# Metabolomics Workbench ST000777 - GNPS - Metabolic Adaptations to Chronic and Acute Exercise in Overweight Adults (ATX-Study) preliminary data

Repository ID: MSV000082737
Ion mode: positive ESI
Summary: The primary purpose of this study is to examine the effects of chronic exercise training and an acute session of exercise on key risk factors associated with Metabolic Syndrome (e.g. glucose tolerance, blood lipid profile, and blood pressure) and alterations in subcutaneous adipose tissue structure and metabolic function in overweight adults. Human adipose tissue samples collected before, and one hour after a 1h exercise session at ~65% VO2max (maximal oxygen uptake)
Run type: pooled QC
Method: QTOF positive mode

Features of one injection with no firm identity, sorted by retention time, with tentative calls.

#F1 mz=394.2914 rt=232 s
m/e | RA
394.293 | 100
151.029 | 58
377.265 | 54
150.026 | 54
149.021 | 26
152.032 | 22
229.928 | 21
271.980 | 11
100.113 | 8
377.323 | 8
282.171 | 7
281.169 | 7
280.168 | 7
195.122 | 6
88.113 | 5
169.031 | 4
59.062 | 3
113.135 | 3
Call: Precursor loses NH3 to 377.265. By mass alone: 100.113 C6H14N+, 88.113 C5H14N+.

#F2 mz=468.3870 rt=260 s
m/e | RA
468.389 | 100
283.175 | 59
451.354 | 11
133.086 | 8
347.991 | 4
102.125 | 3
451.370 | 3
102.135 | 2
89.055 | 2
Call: Best ion formula, uncertain: C24H54NO7+. The call may need more than this one scan. (p = 0.75).
Annotated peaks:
  283.175 C12H27O7+
  468.389 C24H54NO7+ (precursor)

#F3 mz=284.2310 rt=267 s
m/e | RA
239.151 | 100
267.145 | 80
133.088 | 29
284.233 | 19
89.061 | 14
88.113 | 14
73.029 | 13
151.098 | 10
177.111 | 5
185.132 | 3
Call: By mass alone: 88.113 C5H14N+, 73.029 C3H5O2+.

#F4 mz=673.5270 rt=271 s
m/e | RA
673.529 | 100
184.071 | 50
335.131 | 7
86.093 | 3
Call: Best ion formula, uncertain: C37H74N2O6P+. Another ion of the same compound would help confirm this.

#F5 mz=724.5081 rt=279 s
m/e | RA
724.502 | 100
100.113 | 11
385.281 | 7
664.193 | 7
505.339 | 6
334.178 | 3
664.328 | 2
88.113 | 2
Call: By mass alone: 100.113 C6H14N+, 88.113 C5H14N+.

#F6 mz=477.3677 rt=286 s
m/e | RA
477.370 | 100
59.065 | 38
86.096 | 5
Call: Ion formula C28H49N2O4+; adduct and structure open. Another ion of the same compound would help confirm this.

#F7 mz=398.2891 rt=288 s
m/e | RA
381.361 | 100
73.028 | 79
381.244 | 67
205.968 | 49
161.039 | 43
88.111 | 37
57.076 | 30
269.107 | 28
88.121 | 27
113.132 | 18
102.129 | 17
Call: By mass alone: 113.132 C8H17+, 73.028 C3H5O2+.

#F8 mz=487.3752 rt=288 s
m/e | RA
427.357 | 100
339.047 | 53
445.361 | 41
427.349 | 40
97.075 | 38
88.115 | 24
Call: Precursor loses C2H4O2 to 427.357. By mass alone: 97.075 C5H9N2+.

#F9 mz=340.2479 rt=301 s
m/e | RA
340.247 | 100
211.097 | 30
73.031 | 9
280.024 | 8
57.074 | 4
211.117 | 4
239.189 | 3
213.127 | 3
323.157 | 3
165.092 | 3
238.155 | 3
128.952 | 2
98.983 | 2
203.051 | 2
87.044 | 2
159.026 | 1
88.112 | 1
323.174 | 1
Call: Best ion formula, uncertain: C19H34NO4+. (p = 0.56).
Annotated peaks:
  87.044 C4H7O2+
  211.097 C11H15O4+
  340.247 C19H34NO4+ (precursor)

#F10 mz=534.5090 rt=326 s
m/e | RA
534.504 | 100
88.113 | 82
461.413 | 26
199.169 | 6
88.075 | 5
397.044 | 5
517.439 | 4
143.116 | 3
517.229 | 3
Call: By mass alone: 88.113 C5H14N+, 88.075 C4H10NO+.

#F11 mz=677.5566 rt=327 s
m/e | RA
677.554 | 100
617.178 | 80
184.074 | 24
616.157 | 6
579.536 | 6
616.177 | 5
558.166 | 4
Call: Best ion formula, uncertain: C37H78N2O6P+.

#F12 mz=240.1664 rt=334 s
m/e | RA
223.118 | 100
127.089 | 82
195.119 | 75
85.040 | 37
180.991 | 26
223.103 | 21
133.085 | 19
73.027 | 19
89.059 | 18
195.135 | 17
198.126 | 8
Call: By mass alone: 89.059 C4H9O2+. Often a marker: 89.059 (polyethylene glycol unit); isomers are possible.

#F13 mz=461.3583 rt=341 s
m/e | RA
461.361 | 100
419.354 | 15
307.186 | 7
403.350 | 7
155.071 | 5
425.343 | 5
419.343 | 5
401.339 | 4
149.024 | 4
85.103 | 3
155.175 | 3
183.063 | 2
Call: Precursor loses C2H4O2 to 401.339. By mass alone: 155.071 C8H11O3+.

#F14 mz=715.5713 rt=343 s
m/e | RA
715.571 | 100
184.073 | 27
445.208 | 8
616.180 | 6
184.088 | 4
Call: Probably SM 35:2;O2, C40H79N2O6P, as [M+H]+. (p = 0.82).
Annotated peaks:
  184.073 C5H15NO4P+
  715.571 C40H80N2O6P+ (precursor)

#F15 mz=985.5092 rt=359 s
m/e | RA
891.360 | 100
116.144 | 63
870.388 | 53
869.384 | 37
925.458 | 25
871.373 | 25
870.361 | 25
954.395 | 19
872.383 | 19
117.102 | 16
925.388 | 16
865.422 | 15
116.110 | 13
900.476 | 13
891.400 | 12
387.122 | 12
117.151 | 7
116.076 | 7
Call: By mass alone: 117.102 C5H13N2O+, 116.144 C7H18N+.

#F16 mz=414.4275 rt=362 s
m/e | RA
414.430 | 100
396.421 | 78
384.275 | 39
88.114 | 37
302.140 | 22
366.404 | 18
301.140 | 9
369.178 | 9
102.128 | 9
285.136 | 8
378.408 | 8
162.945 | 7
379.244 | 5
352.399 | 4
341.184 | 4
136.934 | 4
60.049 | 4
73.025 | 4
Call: Precursor loses 2 H2O to 378.408. By mass alone: 102.128 C6H16N+.

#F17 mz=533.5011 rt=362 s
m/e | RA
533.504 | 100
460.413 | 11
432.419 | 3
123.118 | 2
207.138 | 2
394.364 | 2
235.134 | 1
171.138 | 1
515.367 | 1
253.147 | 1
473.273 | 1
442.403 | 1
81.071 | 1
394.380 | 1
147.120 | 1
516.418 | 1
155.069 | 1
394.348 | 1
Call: Candidate ion formulas, none certain: C34H65N2O2+ (47% of fragment height).

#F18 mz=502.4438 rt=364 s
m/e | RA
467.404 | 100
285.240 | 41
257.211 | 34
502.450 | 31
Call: Best ion formula, uncertain: C29H60NO5+. This scan alone may not settle the call.

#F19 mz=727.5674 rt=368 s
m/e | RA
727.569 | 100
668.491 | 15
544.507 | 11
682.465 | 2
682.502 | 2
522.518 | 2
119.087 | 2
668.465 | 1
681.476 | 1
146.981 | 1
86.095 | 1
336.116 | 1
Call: Best ion formula, uncertain: C39H81N2NaO6P+. This scan alone may not settle the call.

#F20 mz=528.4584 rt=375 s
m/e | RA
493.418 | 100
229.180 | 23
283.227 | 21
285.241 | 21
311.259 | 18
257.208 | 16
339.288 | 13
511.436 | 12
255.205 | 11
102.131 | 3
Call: Ion formula C31H62NO5+; adduct and structure open.

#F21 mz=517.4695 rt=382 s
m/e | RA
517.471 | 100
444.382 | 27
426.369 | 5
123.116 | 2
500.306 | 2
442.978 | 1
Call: Candidate ion formulas, none certain: C33H61N2O2+ (61% of fragment height). By mass alone: 123.116 C9H15+.

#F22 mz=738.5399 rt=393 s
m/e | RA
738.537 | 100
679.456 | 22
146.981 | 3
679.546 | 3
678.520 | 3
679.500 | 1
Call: Best ion formula, uncertain: C40H78NNaO7P+. Another ion of the same compound would help confirm this.

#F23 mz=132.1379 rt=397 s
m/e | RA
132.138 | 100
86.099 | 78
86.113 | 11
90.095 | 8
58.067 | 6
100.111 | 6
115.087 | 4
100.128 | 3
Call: Ion formula C7H18NO+; adduct and structure open. This scan alone may not settle the call.

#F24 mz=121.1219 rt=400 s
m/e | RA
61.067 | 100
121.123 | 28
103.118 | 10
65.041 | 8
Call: Best ion formula, uncertain: C6H17O2+. Much of the strong signal is not assigned to this ion.

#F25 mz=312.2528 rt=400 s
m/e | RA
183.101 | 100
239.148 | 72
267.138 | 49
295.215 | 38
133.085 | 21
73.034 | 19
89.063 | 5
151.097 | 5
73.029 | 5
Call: Tentatively NP-40, CC(C)(C)CC(C)(C)c1ccc(OCCOCCO)cc1 or a related isomer (C18H30O3, [M+NH4]+).
